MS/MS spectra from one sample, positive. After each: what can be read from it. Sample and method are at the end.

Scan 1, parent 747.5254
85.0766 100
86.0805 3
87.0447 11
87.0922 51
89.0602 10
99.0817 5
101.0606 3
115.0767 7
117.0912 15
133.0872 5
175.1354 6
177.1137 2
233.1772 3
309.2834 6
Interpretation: Small ions: 117.0912 C6H13O2+, 89.0602 C4H9O2+, 87.0922 C4H11N2+, 87.0447 C4H7O2+, 85.0766 C4H9N2+. No formula scored well. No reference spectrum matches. RT 6.1 min.

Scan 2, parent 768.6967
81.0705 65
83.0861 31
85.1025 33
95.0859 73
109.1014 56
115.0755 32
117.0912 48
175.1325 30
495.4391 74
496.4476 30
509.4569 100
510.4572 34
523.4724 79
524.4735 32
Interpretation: Ion formula probably C47H92NO6+. What was isolated is the M+2 isotope of that ion. Estimated probability 0.50. RT 6.7 min.

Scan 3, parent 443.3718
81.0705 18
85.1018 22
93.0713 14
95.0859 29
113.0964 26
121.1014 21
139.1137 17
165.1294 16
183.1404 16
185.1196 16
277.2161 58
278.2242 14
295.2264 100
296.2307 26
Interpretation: Small ions: 121.1014 C9H13+, 113.0964 C7H13O+, 95.0859 C7H11+, 85.1018 C6H13+, 81.0705 C6H9+. No formula scored well. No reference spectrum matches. RT 5.9 min.

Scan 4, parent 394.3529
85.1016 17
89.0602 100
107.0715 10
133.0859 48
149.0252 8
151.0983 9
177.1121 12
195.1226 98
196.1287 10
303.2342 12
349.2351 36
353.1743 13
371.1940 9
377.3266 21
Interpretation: Likely formula C21H44O5 ([M+NH4]+, ion C21H48NO5+). Class: Organooxygen compounds. A better scan would help confirm this. Estimated probability 0.88. RT 5.6 min.
Candidates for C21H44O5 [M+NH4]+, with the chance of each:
  0.17 2-[2-[2-(2-tridecoxyethoxy)ethoxy]ethoxy]ethanol, CCCCCCCCCCCCCOCCOCCOCCOCCO
  0.83 none of these
Peaks:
  377.3266 = C21H45O5+ (NH3 lost)
  195.1226 = C8H19O5+
  107.0715 = C4H11O3+
  85.1016 = C6H13+

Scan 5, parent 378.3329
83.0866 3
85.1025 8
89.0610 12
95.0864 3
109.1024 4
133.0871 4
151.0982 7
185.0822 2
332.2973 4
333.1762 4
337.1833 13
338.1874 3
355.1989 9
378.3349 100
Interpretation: Ion formula probably C22H45NNaO2+. Another ion of the same compound would help confirm this. RT 5.7 min.

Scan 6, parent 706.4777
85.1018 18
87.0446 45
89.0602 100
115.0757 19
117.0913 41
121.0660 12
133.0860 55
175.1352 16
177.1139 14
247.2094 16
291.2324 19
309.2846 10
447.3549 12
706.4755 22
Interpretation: Small ions: 133.0860 C6H13O3+, 117.0913 C6H13O2+, 115.0757 C6H11O2+, 89.0602 C4H9O2+, 87.0446 C4H7O2+, 85.1018 C6H13+. Commonly read as 133.0860 (polyethylene glycol unit), 89.0602 (polyethylene glycol unit), though other structures fit. No formula scored well. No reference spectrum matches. RT 5.6 min.

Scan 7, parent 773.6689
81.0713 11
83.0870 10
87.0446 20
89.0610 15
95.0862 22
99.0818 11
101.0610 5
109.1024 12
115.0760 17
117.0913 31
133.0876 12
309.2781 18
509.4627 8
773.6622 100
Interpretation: Small ions: 117.0913 C6H13O2+, 115.0760 C6H11O2+, 95.0862 C7H11+, 87.0446 C4H7O2+. No formula scored well. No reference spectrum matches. RT 7.3 min.

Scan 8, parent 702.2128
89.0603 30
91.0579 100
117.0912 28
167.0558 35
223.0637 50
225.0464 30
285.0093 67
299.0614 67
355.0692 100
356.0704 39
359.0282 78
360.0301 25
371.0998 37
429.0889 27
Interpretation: Reads as siloxane background ion. Estimated probability 0.95. RT 6.1 min.

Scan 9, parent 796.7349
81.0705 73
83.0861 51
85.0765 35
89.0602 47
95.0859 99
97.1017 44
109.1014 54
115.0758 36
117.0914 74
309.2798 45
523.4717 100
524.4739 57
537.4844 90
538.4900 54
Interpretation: Small ions: 117.0914 C6H13O2+, 115.0758 C6H11O2+, 109.1014 C8H13+, 97.1017 C7H13+, 95.0859 C7H11+, 89.0602 C4H9O2+, 85.0765 C4H9N2+, 83.0861 C6H11+, 81.0705 C6H9+. Commonly read as 89.0602 (polyethylene glycol unit), though other structures fit. No formula scored well. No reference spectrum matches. RT 6.1 min.

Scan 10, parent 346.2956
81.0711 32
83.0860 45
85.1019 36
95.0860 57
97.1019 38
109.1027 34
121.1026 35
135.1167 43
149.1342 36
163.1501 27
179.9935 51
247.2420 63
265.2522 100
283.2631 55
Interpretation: Likely formula C19H36O4 ([M+NH4]+, ion C19H40NO4+). Class: Fatty Acyls. Estimated probability 0.97. RT 5.7 min.
Peaks:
  283.2631 = C18H35O2+ (CH5NO2 lost)
  247.2420 = C18H31+ (CH9NO4 lost)
  135.1167 = C10H15+
  97.1019 = C7H13+
  95.0860 = C7H11+
  85.1019 = C6H13+
  83.0860 = C6H11+

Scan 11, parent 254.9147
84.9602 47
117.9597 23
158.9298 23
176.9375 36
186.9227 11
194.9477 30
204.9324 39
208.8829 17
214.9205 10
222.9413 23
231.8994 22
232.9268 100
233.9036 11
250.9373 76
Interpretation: Reads as inorganic or metal-containing ion. Estimated probability 0.80. RT 7.9 min.

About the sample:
Source given for the study: environmental samples
Instrument: Q Exactive
Study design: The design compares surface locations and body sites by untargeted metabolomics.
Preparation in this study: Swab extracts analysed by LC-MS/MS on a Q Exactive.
Material: car surface swab
Data set: MS Human habitat Group 3
